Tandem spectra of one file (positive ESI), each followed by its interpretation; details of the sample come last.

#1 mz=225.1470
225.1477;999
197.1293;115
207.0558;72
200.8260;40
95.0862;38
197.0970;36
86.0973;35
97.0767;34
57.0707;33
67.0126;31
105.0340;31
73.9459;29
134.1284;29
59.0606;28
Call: Fragments with one fitting formula: 59.0606 C2H7N2+. No confident formula. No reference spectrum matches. It comes off at 13.1 min.

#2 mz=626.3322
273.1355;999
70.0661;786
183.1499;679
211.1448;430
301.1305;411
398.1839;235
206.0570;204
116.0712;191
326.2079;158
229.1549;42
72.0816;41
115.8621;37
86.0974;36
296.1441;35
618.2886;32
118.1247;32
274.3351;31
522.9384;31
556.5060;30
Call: Fragment formulas: 273.1355 C14H17N4O2+, 183.1499 C10H19N2O+, 70.0661 C4H8N+. Likely formula C31H43N7O7 ([M+H]+, ion C31H44N7O7+). It comes off at 13.1 min.

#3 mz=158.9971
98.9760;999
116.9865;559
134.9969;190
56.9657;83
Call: Likely inorganic or metal-containing ion. It comes off at 13.5 min.

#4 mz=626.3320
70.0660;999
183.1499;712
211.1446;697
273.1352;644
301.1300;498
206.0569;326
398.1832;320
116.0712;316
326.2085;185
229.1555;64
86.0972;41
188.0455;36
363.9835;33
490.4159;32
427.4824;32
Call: Likely formula C31H43N7O7 ([M+H]+, ion C31H44N7O7+). It comes off at 13.4 min.

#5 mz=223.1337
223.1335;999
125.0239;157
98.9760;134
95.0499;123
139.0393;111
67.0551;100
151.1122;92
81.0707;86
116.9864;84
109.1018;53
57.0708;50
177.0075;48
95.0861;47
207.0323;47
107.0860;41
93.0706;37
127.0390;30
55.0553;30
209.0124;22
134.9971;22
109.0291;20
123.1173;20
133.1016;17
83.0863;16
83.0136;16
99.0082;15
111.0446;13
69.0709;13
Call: Fragments: 139.0393 C7H7O3+, 125.0239 C6H5O3+, 95.0499 C6H7O+, 67.0551 C5H7+. Tentative composition C13H19O3+. It comes off at 13.4 min.

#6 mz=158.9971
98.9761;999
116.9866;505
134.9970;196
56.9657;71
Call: Likely inorganic or metal-containing ion. It comes off at 13.2 min.

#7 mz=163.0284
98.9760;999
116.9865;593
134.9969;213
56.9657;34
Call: Likely inorganic or metal-containing ion. It comes off at 13.2 min.

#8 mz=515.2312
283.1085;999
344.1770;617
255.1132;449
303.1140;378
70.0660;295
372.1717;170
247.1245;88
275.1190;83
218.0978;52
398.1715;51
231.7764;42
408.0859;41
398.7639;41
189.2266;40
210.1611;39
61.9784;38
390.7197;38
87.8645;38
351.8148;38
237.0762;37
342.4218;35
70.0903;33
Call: Fragment formulas: 344.1770 C22H22N3O+, 303.1140 C19H15N2O2+, 283.1085 C16H15N2O3+, 255.1132 C15H15N2O2+. Likely formula C29H30N4O5 ([M+H]+, ion C29H31N4O5+). Likely class: Carboxylic acids and derivatives. It comes off at 13.3 min.

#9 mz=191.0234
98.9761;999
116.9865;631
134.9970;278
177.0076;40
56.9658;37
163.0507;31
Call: Reads as calcium adduct ion (CaC5H11O5+). It comes off at 13.4 min.

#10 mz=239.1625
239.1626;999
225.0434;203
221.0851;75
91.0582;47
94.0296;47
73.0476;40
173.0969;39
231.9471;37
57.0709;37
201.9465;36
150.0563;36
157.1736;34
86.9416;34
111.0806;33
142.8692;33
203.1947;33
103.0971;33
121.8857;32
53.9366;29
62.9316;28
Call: Likely siloxane background ion. A better scan would help confirm this. It comes off at 13.5 min.

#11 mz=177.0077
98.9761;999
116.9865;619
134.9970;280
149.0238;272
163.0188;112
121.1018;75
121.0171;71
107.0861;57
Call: Reads as calcium adduct ion (CaC4H9O5+). It comes off at 13.4 min.

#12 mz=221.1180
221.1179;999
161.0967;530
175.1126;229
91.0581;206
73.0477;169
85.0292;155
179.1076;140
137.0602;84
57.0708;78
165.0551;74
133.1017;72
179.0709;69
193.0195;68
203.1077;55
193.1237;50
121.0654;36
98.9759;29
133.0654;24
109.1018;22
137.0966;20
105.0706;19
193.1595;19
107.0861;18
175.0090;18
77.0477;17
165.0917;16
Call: Neutral losses: C2H2O to 179.1076, CH2O2 to 175.1126, C4H8 to 165.0551, C2H4O2 to 161.0967. Peaks explained: 175.1126 C12H15O+, 161.0967 C11H13O+, 85.0292 C4H5O2+. Likely formula C13H16O3 ([M+H]+, ion C13H17O3+). It comes off at 13.3 min.

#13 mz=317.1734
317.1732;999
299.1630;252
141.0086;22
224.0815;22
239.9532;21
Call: Neutral losses: H2O to 299.1630. Likely formula C17H26O4 ([M+Na]+, ion C17H26NaO4+). It comes off at 13.3 min.

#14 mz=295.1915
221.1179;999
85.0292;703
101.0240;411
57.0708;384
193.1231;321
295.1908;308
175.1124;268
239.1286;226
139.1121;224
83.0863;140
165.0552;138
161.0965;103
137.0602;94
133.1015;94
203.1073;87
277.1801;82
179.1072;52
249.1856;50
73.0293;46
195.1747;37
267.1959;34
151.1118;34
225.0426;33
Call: Neutral losses: C4H8 to 239.1286. Fragments: 221.1179 C13H17O3+, 101.0240 C4H5O3+, 85.0292 C4H5O2+. Likely formula C17H26O4 ([M+H]+, ion C17H27O4+). It comes off at 13.2 min.

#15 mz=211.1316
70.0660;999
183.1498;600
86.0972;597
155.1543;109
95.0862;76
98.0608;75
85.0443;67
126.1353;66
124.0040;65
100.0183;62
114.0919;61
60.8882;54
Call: Fragments with one fitting formula: 95.0862 C7H11+, 86.0972 C5H12N+. No confident formula. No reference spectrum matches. It comes off at 13.3 min.

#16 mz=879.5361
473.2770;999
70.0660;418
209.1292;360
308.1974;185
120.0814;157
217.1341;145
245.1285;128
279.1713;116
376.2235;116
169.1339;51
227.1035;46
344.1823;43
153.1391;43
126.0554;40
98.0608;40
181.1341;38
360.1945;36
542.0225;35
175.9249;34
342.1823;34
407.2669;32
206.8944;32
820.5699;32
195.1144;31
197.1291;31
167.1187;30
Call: Peaks explained: 308.1974 C16H26N3O3+, 209.1292 C11H17N2O2+, 70.0660 C4H8N+. Tentative composition C46H71N8O9+. It comes off at 13.4 min.

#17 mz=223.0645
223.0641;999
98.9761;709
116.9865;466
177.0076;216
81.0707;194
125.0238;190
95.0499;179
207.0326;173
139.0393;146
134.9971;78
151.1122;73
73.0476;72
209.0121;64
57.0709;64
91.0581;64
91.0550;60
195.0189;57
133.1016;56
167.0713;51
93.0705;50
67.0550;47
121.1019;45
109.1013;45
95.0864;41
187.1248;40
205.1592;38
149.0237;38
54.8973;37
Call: Fragments with one fitting formula: 95.0499 C6H7O+, 93.0705 C7H9+, 91.0550 C7H7+. No confident formula. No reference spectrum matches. It comes off at 13.4 min.

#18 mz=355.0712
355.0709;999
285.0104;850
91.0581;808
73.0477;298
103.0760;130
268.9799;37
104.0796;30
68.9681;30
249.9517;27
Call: Likely siloxane background ion. It comes off at 13.3 min.

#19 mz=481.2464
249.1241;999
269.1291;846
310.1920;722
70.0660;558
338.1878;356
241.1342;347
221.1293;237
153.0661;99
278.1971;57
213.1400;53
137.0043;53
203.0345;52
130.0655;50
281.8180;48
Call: Assigned ions: 269.1291 C16H17N2O2+, 249.1241 C13H17N2O3+. Likely formula C26H32N4O5 ([M+H]+, ion C26H33N4O5+). Likely class: Carboxylic acids and derivatives. It comes off at 13.5 min.

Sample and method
Source: Pseudomonas fluorescens
Mass spectrometer: Q Exactive
Preparation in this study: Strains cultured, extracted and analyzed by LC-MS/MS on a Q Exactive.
Strain: XD-MeHg-B2
Study: Tiny Earth JGI strains Batch 1
Tags: Tiny Earth, JGI, Antibiotic Discovery
